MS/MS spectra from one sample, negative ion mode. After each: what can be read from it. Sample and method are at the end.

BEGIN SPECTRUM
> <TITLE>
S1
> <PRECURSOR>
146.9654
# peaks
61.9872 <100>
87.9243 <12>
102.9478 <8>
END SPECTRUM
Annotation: Likely inorganic or metal-containing ion. This scan alone may not settle the call. Estimated probability 0.74. The spectrum may be mixed. Retention time: 0.7 min. Collision energy 30.

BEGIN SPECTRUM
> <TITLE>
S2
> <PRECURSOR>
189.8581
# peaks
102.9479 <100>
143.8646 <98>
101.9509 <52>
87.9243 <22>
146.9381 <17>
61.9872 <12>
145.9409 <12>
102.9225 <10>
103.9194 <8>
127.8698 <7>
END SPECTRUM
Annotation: Likely inorganic or metal-containing ion. Estimated probability 0.80. Retention time: 0.6 min. Collision energy 30.

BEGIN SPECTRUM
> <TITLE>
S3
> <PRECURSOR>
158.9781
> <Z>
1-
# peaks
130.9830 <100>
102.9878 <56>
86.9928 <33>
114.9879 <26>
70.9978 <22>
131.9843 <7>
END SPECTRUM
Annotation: Mass differences fit CO to 130.9830, CO2 to 114.9879. Retention time: 0.7 min. Collision energy 30.

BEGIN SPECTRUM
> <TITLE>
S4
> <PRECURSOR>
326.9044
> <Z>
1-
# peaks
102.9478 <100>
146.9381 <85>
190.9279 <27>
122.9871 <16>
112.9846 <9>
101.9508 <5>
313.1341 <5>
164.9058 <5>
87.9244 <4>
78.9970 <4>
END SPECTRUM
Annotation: Likely inorganic or metal-containing ion. Estimated probability 0.80. Retention time: 0.7 min. Collision energy 30.

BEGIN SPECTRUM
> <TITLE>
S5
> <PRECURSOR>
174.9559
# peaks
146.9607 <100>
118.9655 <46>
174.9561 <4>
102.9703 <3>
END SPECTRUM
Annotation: Likely inorganic or metal-containing ion. Estimated probability 0.80. Retention time: 0.6 min. Collision energy 30.

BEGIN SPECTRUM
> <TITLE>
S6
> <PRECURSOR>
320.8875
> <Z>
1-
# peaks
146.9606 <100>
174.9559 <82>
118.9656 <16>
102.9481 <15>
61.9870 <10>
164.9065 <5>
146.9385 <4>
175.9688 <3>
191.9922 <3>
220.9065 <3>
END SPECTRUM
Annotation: Likely inorganic or metal-containing ion. Estimated probability 0.80. Retention time: 0.6 min. Collision energy 30.

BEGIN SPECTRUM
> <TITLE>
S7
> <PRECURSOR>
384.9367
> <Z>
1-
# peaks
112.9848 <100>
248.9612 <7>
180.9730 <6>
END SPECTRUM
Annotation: Probably not a sample metabolite as such: salt cluster ion, C6O6F9Na2-. Estimated probability 0.96. Retention time: 0.8 min. Collision energy 30.

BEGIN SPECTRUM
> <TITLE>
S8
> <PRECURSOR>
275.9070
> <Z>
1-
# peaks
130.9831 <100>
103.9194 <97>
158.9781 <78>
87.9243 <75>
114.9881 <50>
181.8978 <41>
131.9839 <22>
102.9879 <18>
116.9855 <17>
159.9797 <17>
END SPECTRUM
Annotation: Likely inorganic or metal-containing ion. Estimated probability 0.80. Retention time: 0.6 min. Collision energy 30.

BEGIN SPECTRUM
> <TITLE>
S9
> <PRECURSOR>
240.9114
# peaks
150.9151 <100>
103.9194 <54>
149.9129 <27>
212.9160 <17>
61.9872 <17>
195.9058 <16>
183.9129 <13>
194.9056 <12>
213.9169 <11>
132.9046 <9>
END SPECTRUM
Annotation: Likely inorganic or metal-containing ion. Estimated probability 0.80. Retention time: 0.6 min. Collision energy 30.

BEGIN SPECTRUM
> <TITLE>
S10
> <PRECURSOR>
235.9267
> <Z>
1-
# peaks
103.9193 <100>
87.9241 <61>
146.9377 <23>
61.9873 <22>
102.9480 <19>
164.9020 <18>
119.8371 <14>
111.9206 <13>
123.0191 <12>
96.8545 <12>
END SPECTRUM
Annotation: Likely inorganic or metal-containing ion. Estimated probability 0.80. Retention time: 0.6 min. Collision energy 30.

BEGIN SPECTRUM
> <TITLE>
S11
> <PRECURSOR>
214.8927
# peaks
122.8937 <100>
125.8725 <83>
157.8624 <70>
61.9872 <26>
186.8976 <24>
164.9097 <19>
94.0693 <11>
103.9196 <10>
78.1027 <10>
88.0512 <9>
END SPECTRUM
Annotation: Likely inorganic or metal-containing ion. Estimated probability 0.80. The spectrum may be mixed. Retention time: 0.7 min. Collision energy 30.

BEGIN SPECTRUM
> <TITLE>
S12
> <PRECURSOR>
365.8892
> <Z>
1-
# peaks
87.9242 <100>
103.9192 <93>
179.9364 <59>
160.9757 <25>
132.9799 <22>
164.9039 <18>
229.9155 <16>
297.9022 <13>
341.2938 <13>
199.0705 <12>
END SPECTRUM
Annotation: Likely inorganic or metal-containing ion. Estimated probability 0.80. Retention time: 0.7 min. Collision energy 30.

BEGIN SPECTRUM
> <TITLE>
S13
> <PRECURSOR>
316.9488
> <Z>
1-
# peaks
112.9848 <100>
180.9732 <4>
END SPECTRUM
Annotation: Likely inorganic or metal-containing ion. This scan alone may not settle the call. Estimated probability 0.78. Retention time: 0.8 min. Collision energy 30.

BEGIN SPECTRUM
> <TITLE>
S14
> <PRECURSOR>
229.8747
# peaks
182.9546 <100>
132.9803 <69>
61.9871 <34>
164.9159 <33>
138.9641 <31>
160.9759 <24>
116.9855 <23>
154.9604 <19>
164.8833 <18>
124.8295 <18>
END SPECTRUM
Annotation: Likely inorganic or metal-containing ion. Estimated probability 0.80. Retention time: 0.7 min. Collision energy 30.

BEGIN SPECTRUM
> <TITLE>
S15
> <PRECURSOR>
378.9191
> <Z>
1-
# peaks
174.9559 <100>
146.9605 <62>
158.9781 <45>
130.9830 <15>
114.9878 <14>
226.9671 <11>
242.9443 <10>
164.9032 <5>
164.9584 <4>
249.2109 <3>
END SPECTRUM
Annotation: Likely inorganic or metal-containing ion. This scan alone may not settle the call. Estimated probability 0.78. Retention time: 0.7 min. Collision energy 30.

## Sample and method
Organism or sample type: Homo sapiens
MS platform: Thermo Q Exactive Orbitrap
Preparation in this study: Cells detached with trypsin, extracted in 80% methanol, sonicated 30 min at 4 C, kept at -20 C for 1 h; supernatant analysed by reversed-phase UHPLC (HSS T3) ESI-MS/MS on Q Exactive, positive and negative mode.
Time: 24 h
Strain: T24 bladder cancer cell line
Treatment: normoxia (control)
Method: negative mode, reversed phase
Material: cultured cells
Project: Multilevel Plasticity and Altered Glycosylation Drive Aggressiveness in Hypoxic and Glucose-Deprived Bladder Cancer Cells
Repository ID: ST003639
